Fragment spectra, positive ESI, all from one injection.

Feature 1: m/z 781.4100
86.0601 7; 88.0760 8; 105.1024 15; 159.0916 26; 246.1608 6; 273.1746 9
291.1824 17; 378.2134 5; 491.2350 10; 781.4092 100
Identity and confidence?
By mass alone: 159.0916 C10H11N2+, 105.1024 C4H13N2O+, 88.0760 C4H10NO+, 86.0601 C4H8NO+. Eluted at 4.8 min.

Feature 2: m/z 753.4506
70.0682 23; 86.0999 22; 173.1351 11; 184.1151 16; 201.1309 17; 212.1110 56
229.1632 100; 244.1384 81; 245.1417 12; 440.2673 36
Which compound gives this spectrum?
Ion formula probably C35H61N8O10+. A better scan would help confirm this. Eluted at 4.4 min.

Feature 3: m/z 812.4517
86.1009 22; 197.1382 24 [C7H15N7+•]; 214.1656 33 [C9H20N5O+]; 230.1248 59 [C8H16N5O3+]; 242.1617 59 [C10H20N5O2+]; 243.1460 28 [C10H19N4O3+]
353.1995 27 [C25H25N2+]; 354.1837 28; 371.2110 100 [C25H27N2O+]; 583.3743 28
Which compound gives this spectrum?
C36H62N9O12+; most likely C36H61N9O12 as [M+H]+. No structure assigned. A better scan would help confirm this. Estimated probability 0.76. Eluted at 4.3 min.

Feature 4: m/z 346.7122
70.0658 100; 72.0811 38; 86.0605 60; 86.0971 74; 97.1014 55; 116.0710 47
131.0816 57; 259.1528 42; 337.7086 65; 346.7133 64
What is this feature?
By mass alone: 131.0816 C5H11N2O2+, 116.0710 C5H10NO2+, 97.1014 C7H13+, 86.0971 C5H12N+, 86.0605 C4H8NO+, 72.0811 C4H10N+, 70.0658 C4H8N+. Eluted at 4.4 min.

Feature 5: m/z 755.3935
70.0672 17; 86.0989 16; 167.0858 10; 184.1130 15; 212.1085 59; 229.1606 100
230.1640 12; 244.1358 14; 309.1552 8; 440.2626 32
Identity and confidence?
The ion is C33H55N8O12+. A better scan would help confirm this. Eluted at 4.4 min.

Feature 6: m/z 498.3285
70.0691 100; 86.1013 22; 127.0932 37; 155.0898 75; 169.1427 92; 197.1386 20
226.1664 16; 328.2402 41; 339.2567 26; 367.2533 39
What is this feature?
The ion is C24H44N5O6+. A better scan would help confirm this. Eluted at 4.6 min.

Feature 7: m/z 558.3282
70.0697 18; 126.0629 4; 171.1598 5 [C8H19N4+]; 263.1556 59 [C18H19N2+]; 264.1588 8; 360.2148 100 [C16H30N3O6+]
361.2177 21
Annotation?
[M+H]+ of C29H43N5O6; probably CC(C)C(N)C(=O)NC(C(=O)N1CCCC1C(=O)N1CCCC1C(=O)NC(Cc1ccccc1)C(=O)O)C(C)C or a near isomer. A better scan would help confirm this. Estimated probability 0.73. Eluted at 4.6 min.
Ranked candidates for C29H43N5O6 [M+H]+: CC(C)C(N)C(=O)NC(C(=O)N1CCCC1C(=O)N1CCCC1C(=O)NC(Cc1ccccc1)C(=O)O)C(C)C (73%); other (27%)

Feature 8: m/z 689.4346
70.0654 15 [C4H8N+]; 110.0712 35 [C5H8N3+]; 183.1491 19 [C10H19N2O+]; 211.1438 15 [C11H19N2O2+]; 223.1550 62; 224.1585 9
229.1542 100 [C11H21N2O3+]; 230.1581 13; 251.1500 30; 689.4323 75 [C34H57N8O7+ (precursor)]
What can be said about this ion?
[M+H]+ of C34H56N8O7; a weak lead is CC(C)CC(NC(=O)C1CCCN1C(=O)C(CC(C)C)NC(=O)C1CCCN1C(=O)C(CC(C)C)NC(=O)C(N)Cc1cnc[nH]1)C(=O)O or something close to it. Estimated probability 0.51. Eluted at 4.8 min.
Ranked candidates for C34H56N8O7 [M+H]+: CC(C)CC(NC(=O)C1CCCN1C(=O)C(CC(C)C)NC(=O)C1CCCN1C(=O)C(CC(C)C)NC(=O)C(N)Cc1cnc[nH]1)C(=O)O (31%); CC(C)CC(N)C(=O)NC(Cc1cnc[nH]1)C(=O)NC(CC(C)C)C(=O)N1CCCC1C(=O)NC(CC(C)C)C(=O)N1CCCC1C(=O)O (4%); other (65%)

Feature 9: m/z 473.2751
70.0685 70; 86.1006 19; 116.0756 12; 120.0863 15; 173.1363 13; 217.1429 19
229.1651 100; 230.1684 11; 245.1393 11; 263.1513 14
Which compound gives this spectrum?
The ion is C25H37N4O5+. A better scan would help confirm this. Eluted at 4.7 min.

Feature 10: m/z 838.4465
155.0902 19; 183.1596 25 [C9H19N4+]; 217.1459 15; 230.1265 63; 245.1429 21; 252.1487 29 [C16H18N3+]
337.2427 100; 338.2462 19; 365.2393 71; 594.3588 22
Identity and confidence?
Ion formula probably C41H60N9O10+. A better scan would help confirm this. Estimated probability 0.60. Eluted at 4.7 min.
Ranked candidates for C41H59N9O10 [M+H]+: CCC(C)C(NC(=O)C1CCCN1C(=O)CNC(=O)C1CCCN1C(=O)C(Cc1ccccc1)NC(=O)C1CCCN1)C(=O)N1CCCC1C(=O)NC(CC(N)=O)C(=O)O (23%); other (77%)

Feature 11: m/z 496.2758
70.0697 100; 86.1023 13; 183.0876 13 [C7H11N4O2+]; 183.1606 46 [C9H19N4+]; 266.1295 20 [C16H16N3O+]; 328.2440 9
351.2244 78 [C14H31N4O6+]; 352.2274 14; 379.2213 48; 478.2957 11
Annotation?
C23H38N5O7+; most likely C23H37N5O7 as [M+H]+. No structure assigned. A better scan would help confirm this. Estimated probability 0.72. Eluted at 4.3 min.

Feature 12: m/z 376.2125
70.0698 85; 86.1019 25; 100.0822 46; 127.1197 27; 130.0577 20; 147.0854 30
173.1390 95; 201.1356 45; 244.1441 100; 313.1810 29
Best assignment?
By mass alone: 173.1390 C7H17N4O+. Eluted at 4.3 min.

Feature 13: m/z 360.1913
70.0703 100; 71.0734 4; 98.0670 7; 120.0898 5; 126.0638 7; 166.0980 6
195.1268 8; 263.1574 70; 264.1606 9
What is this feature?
The ion is C19H26N3O4+. A better scan would help confirm this. Eluted at 4.6 min.

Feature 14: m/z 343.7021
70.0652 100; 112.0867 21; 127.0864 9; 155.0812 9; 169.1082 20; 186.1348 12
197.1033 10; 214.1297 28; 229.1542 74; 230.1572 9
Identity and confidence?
By mass alone: 112.0867 C5H10N3+, 70.0652 C4H8N+. Eluted at 4.4 min.

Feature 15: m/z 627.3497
70.0655 30 [C4H8N+]; 127.0868 12 [C6H11N2O+]; 155.0816 39 [C7H11N2O2+]; 217.1341 29 [C13H17N2O+]; 229.1549 94 [C11H21N2O3+]; 230.1582 11
245.1290 13 [C14H17N2O2+]; 286.1767 40 [C13H24N3O4+]; 383.2297 39 [C18H31N4O5+]; 627.3513 100 [C32H47N6O7+ (precursor)]
What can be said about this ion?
[M+H]+ of C32H46N6O7; probably Isoleucine, L-prolyl-phenylalanyl-prolylglycyl-prolyl-, CCC(C)C(NC(=O)C1CCCN1C(=O)CNC(=O)C1CCCN1C(=O)C(Cc1ccccc1)NC(=O)C1CCCN1)C(=O)O or a near isomer. Class: Polypeptides. Estimated probability 0.71. Eluted at 4.9 min.
Ranked candidates for C32H46N6O7 [M+H]+: Isoleucine, L-prolyl-phenylalanyl-prolylglycyl-prolyl-, CCC(C)C(NC(=O)C1CCCN1C(=O)CNC(=O)C1CCCN1C(=O)C(Cc1ccccc1)NC(=O)C1CCCN1)C(=O)O (71%); CC(C)CC(NC(=O)C1CCCN1C(=O)CNC(=O)C1CCCN1C(=O)C(Cc1ccccc1)NC(=O)C1CCCN1)C(=O)O (in silico) (3%); other (26%)

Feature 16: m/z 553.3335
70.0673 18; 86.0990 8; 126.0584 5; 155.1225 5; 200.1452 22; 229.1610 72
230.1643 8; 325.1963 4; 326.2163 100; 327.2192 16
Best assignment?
The ion is C26H45N6O7+. A better scan would help confirm this. Eluted at 4.4 min.

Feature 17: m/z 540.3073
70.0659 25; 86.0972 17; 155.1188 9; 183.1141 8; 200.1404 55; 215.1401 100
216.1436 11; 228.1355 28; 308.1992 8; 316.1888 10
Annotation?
By mass alone: 155.1188 C8H15N2O+, 86.0972 C5H12N+, 70.0659 C4H8N+. Eluted at 4.7 min.

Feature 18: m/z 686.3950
70.0695 19; 86.1020 24; 215.1524 29; 229.1687 15; 230.1276 100; 231.1307 14
243.1489 86 [C15H19N2O+]; 244.1517 15; 455.3155 17; 684.4343 43
Which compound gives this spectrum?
C33H52N9O7+; most likely C33H51N9O7 as [M+H]+. No structure assigned. A better scan would help confirm this. Estimated probability 0.80. Eluted at 4.2 min.
Ranked candidates for C33H51N9O7 [M+H]+: CCC(C)C(NC(=O)C1CCCN1C(=O)C(Cc1ccccc1)NC(=O)C1CCCN1C(=O)CNC(=O)C(N)CCCNC(=N)N)C(=O)O (34%); other (66%)

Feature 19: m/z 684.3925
70.0702 16; 86.1024 25; 213.1020 8 [C13H13N2O+]; 215.1538 30 [C14H19N2+]; 230.1293 91 [C13H16N3O+]; 231.1322 11
243.1505 100 [C15H19N2O+]; 244.1535 12; 356.2430 9; 455.3178 13
What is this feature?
C31H54N7O10+; most likely C31H53N7O10 as [M+H]+. No structure assigned. A better scan would help confirm this. Estimated probability 0.86. Eluted at 4.2 min.

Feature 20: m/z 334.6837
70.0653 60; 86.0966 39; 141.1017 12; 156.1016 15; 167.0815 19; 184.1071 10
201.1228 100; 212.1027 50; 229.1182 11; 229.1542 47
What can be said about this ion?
By mass alone: 86.0966 C5H12N+, 70.0653 C4H8N+. Eluted at 4.5 min.

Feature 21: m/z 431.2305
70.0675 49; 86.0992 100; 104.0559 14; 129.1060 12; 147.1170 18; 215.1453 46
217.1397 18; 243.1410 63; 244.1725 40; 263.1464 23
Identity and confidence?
By mass alone: 147.1170 C11H15+. Eluted at 4.5 min.

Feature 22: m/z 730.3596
70.0683 41; 84.0846 8; 129.1075 15; 147.1188 22; 217.1424 42; 226.1642 20
244.1756 100 [C10H22N5O2+]; 245.1385 7; 245.1788 14; 340.1468 21
What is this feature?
C35H52N7O8S+; most likely C35H51N7O8S as [M+H]+. No structure assigned. A better scan would help confirm this. Estimated probability 0.73. Eluted at 4.5 min.
Ranked candidates: CSCCC(NC(=O)C1CCC(=O)N1)C(=O)N1CCCC1C(=O)NC(Cc1ccccc1)C(=O)N1CCCC1C(=O)NC(CCCCN)C(=O)O as [M+H]+ (in silico) (9%); CSCCC(NC(=O)C(N)CCC(=O)O)C(=O)N1CCCC1C(=O)NC(Cc1ccccc1)C(=O)N1CCCC1C(=O)NC(CCCCN)C(=O)O as [M+H-H2O]+ (7%); other (84%)

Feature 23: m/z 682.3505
70.0683 57; 101.0751 37; 110.0758 100; 183.1569 53; 207.1325 45 [C7H16N6Na+]; 235.1286 65
266.1351 36; 296.1718 36; 326.2216 33; 363.1918 47
Best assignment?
Ion formula probably C32H49N7NaO8+. Another ion of the same compound would help confirm this. Estimated probability 0.66. Eluted at 4.5 min.

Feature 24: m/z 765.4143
72.0809 8 [C4H10N+]; 86.0604 8 [C4H8NO+]; 89.1074 7 [C4H13N2+]; 159.0918 24 [C10H11N2+]; 212.1032 6 [C9H14N3O3+]; 230.1647 8 [C14H20N3+]
275.1871 30 [C15H23N4O+]; 362.2193 15; 493.2424 9; 765.4140 100 [C35H57N8O11+ (precursor)]
Which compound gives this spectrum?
Ion formula probably C35H57N8O11+. Estimated probability 0.50. Eluted at 4.8 min.

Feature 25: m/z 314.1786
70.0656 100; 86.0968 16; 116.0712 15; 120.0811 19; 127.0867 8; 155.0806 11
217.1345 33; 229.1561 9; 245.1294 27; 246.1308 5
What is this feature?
By mass alone: 127.0867 C6H11N2O+, 120.0811 C8H10N+, 116.0712 C5H10NO2+, 86.0968 C5H12N+, 70.0656 C4H8N+. Eluted at 4.9 min.

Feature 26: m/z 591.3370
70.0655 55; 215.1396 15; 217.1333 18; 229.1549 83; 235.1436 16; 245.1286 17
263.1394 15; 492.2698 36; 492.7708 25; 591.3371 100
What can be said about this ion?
By mass alone: 70.0655 C4H8N+. Eluted at 4.9 min.

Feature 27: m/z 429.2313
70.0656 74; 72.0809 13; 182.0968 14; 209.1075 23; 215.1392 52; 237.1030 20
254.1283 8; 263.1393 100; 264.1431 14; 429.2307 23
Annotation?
By mass alone: 72.0809 C4H10N+, 70.0656 C4H8N+. Eluted at 4.9 min.

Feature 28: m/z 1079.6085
215.1407 5 [C13H17N3+•]; 228.1353 7 [C10H18N3O3+]; 308.1992 15; 409.2474 9; 537.3076 7; 638.3558 16
639.3579 5; 852.4877 31; 853.4902 13; 1079.6163 100 [C49H83N12O15+ (precursor)]
Which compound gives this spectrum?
[M+H]+ of C49H82N12O15; a weak lead is CCC(C)C(NC(=O)C(N)CC(N)=O)C(=O)N1CCCC1C(=O)N1CCCC1C(=O)NC(CC(C)C)C(=O)NC(C(=O)NC(CCC(N)=O)C(=O)NC(C(=O)N1CCCC1C(=O)NC(C(=O)O)C(C)C)C(C)O)C(C)O or something close to it. Estimated probability 0.51. Eluted at 4.8 min.
Ranked candidates for C49H82N12O15 [M+H]+: CCC(C)C(NC(=O)C(N)CC(N)=O)C(=O)N1CCCC1C(=O)N1CCCC1C(=O)NC(CC(C)C)C(=O)NC(C(=O)NC(CCC(N)=O)C(=O)NC(C(=O)N1CCCC1C(=O)NC(C(=O)O)C(C)C)C(C)O)C(C)O (23%); other (77%)

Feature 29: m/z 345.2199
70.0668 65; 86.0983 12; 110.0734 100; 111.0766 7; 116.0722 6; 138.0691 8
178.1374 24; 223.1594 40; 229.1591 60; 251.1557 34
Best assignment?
Reads as magnesium adduct ion (MgC13H34N2O5Na+). Estimated probability 0.51. Eluted at 4.7 min.

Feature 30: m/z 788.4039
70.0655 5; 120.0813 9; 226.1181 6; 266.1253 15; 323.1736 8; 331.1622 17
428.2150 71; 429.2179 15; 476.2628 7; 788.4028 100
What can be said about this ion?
By mass alone: 120.0813 C8H10N+, 70.0655 C4H8N+. Eluted at 4.9 min.

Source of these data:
Sample origin: Burkholderia
Mass spectrometer: impact
Medium: LB
Extract: solid-phase extraction
Time: 24 h
Title: Burkholderia trimethoprim LB
Repository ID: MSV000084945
